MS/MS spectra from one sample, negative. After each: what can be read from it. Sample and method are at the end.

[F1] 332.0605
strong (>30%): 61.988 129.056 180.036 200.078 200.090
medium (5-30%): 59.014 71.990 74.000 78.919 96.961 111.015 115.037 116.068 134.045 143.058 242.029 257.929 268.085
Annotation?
Ion formula probably C11H15ClN5O3S-. This ion alone may not settle the call. (p = 0.68). tR 85 s.
Peaks: 268.085 C10H14N5O2S- loss of CHClO; 200.078 C6H10N5O3- loss of C5H5ClS; 143.058 C4H7N4O2- loss of C7H8ClNOS; 129.056 C6H9O3-; 59.014 C2H3O2-

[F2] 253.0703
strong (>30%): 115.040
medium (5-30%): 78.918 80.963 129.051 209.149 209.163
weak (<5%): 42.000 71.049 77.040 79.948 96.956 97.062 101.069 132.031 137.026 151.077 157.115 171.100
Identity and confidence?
C10H12F3O4-; most likely C8H12O2 as [M+CF3COO]-. No structure assigned. This ion alone may not settle the call. (p = 0.83) The spectrum may be mixed. tR 76 s.
Peaks: 137.026 C4H6FO4- loss of C6H6F2; 129.051 C7H7F2- loss of C3H5FO4; 115.040 C5H7O3- loss of C5H5F3O

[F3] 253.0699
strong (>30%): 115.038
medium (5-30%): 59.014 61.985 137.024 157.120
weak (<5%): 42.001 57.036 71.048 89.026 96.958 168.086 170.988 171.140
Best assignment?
Small ions: 59.014 C2H3O2-. tR 93 s.

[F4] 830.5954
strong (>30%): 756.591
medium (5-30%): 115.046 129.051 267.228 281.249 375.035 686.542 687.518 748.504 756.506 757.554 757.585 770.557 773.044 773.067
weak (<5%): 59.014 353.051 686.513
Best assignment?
Likely the lipid PC 36:2 (C44H84NO8P, [M+HCOO]-). (p = 0.75). tR 97 s.
Peaks: 756.591 C43H83NO7P- loss of C2H2O3; 686.513 C38H73NO7P- loss of C7H12O3; 281.249 C18H33O2-; 59.014 C2H3O2-

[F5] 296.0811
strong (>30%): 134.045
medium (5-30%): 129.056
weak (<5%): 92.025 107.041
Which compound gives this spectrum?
[M-H]- of C11H15N5O3S; best candidate, uncertain: 5'-methylthioadenosine, CSCC1OC(n2cnc3c(N)ncnc32)C(O)C1O. (p = 0.52). tR 89 s.
Candidates for C11H15N5O3S [M-H]-, with the chance of each: 5'-methylthioadenosine, CSCC1OC(n2cnc3c(N)ncnc32)C(O)C1O (0.52); something else (0.48)
Peaks: 129.056 C6H9O3- loss of C5H5N5S

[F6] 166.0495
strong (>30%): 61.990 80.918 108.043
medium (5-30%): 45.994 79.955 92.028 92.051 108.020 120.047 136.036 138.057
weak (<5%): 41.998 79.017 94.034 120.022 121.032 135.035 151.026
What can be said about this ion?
Ion formula probably C8H8NO3-. This scan alone may not settle the call. Much of the strong signal is not assigned to this ion. tR 79 s.

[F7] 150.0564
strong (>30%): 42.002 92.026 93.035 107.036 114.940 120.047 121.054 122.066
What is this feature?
C8H8NO2-; most likely C8H9NO2 as [M-H]-. No structure assigned. Much of the strong signal is not assigned to this ion. tR 97 s.

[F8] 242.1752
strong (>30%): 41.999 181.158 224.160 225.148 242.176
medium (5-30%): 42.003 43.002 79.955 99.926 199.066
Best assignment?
Composition C13H24NO3-; not identified further. This scan alone may not settle the call. Much of the strong signal is not assigned to this ion. tR 95 s.

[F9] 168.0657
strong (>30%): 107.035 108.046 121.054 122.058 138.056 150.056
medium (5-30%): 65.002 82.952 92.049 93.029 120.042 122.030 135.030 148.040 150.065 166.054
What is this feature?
Ion formula probably C8H10NO3-. This ion alone may not settle the call. (p = 0.73). tR 91 s.
Peaks: 150.056 C8H8NO2- loss of H2O; 138.056 C7H8NO2- loss of CH2O; 108.046 C6H6NO- loss of C2H4O2; 92.049 C6H6N- loss of C2H4O3

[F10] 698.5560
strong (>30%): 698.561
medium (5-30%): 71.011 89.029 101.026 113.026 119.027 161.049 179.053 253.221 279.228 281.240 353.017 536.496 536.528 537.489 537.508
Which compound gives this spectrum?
C40H76NO8-; most likely C40H77NO8 as [M-H]-. No structure assigned. tR 87 s.

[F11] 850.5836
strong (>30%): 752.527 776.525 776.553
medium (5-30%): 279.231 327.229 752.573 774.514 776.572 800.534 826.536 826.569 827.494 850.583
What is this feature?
Ion formula probably C44H85NO12P-. tR 100 s.

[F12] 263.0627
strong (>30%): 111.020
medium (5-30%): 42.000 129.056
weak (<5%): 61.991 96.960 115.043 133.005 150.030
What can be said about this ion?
Ranked ion formulas (unconfirmed): C7H11N4O7-, score 0.15. tR 81 s.

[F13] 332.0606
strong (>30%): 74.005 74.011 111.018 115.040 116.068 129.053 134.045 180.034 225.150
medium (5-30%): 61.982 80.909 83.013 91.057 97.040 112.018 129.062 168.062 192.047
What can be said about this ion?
Ion formula probably C11H15ClN5O3S-. This ion alone may not settle the call. (p = 0.87). tR 94 s.
Peaks: 115.040 C5H7O3-; 97.040 C4H5N2O-; 83.013 C4H3O2-

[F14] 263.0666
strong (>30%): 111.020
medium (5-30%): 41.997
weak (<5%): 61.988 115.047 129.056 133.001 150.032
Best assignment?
Ranked ion formulas (unconfirmed): C12H11N2O5-, score 0.65. The first would be C12H12N2O5 as [M-H]-. Assuming C12H11N2O5-: main product ions: 111.020 C4H3N2O2-, 41.997 CNO-. tR 82 s.

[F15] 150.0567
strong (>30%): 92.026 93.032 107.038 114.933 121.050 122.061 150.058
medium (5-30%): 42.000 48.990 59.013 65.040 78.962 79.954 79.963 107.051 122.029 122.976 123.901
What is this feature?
C8H8NO2-; most likely C8H9NO2 as [M-H]-. No structure assigned. tR 93 s.

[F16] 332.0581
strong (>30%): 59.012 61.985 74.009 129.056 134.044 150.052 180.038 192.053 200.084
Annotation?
Ion formula probably C11H15ClN5O3S-. This ion alone may not settle the call. (p = 0.89). tR 99 s.
Peaks: 129.056 C6H9O3-

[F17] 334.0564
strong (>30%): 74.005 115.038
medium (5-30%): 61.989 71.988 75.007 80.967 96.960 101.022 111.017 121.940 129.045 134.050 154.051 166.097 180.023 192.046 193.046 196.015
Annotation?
Unknown. tR 94 s.

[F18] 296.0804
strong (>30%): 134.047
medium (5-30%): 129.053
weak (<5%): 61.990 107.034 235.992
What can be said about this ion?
[M-H]- of C11H15N5O3S; best candidate, uncertain: 5'-methylthioadenosine, CSCC1OC(n2cnc3c(N)ncnc32)C(O)C1O. (p = 0.52). tR 91 s.
Candidates for C11H15N5O3S [M-H]-, with the chance of each: 5'-methylthioadenosine, CSCC1OC(n2cnc3c(N)ncnc32)C(O)C1O (0.52); something else (0.48)
Peaks: 134.047 C5H4N5- loss of C6H10O3S

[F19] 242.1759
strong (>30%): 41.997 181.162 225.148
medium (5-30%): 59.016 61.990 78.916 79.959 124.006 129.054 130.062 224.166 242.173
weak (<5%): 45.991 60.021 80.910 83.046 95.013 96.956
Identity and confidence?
Composition C13H24NO3-; not identified further. This scan alone may not settle the call. Much of the strong signal is not assigned to this ion. tR 89 s.

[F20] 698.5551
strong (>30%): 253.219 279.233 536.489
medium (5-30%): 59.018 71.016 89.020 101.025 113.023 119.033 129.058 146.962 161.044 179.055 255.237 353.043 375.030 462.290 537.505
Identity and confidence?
Tentatively the lipid HexCer 34:1;O2 (C40H77NO8, [M-H]-). (p = 0.58). tR 84 s.
Peaks: 537.505 C38H65O- loss of C2H11NO7; 279.233 C18H31O2-; 253.219 C16H29O2-; 179.055 C6H11O6-; 161.044 C6H9O5-; 113.023 C5H5O3-; 101.025 C4H5O3-

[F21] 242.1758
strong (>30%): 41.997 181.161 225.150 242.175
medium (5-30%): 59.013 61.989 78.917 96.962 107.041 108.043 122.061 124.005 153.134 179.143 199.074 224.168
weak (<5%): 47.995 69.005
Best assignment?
Composition C13H24NO3-; not identified further. This scan alone may not settle the call. tR 92 s.

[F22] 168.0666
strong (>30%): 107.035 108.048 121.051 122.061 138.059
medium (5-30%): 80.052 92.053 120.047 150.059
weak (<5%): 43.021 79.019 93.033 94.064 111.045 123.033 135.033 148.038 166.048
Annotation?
Composition C8H10NO3-; not identified further. This ion alone may not settle the call. Much of the strong signal is not assigned to this ion. tR 97 s.

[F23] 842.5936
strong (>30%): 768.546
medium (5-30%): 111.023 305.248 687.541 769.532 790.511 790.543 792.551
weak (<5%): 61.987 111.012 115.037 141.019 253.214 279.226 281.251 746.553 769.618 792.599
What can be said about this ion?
Composition C46H85NO10P-; not identified further. Much of the strong signal is not assigned to this ion. tR 93 s.

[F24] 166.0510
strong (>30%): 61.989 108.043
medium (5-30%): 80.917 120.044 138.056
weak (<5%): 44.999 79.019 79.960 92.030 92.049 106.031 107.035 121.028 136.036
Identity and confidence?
Composition C8H8NO3-; not identified further. This scan alone may not settle the call. Much of the strong signal is not assigned to this ion. tR 83 s.

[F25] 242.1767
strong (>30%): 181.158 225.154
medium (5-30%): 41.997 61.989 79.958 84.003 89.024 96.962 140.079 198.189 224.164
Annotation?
Composition C13H24NO3-; not identified further. tR 94 s.

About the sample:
Species: Homo sapiens
Mass spectrometer: ABI Sciex 6600 TripleTOF
Genotype: circLARP2 knockout
Material: Cultured cells
Strain: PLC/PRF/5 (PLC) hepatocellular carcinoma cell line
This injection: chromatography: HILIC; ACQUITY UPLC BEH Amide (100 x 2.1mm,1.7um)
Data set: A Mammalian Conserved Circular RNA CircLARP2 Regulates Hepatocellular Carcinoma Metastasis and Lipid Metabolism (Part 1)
